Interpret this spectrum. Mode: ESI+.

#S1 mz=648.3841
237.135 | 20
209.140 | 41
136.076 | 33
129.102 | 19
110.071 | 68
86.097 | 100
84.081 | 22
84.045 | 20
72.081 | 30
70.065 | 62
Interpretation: Fragments with one fitting formula: 136.076 C8H10NO+, 129.102 C6H13N2O+, 110.071 C5H8N3+, 86.097 C5H12N+, 84.081 C5H10N+, 84.045 C4H6NO+, 72.081 C4H10N+, 70.065 C4H8N+. Possible markers: 136.076 (tyrosine immonium), 110.071 (histidine immonium), 86.097 (leucine or isoleucine immonium). Tentative formulas, best first: C32H55N3NaO9+ (score 0.12, explains 91%). Observed at 3.0 min.

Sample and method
Organism: Mus musculus
Instrument: Q Exactive
Preparation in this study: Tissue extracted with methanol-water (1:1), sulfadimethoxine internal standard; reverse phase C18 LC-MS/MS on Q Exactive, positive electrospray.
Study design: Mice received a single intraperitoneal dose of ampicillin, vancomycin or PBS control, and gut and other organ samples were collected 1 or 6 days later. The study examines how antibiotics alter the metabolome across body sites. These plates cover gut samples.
Extract: methanol-water (1:1)
Method: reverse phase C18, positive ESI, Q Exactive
Study: ABX 3D Mouse Plates 1-16
Repository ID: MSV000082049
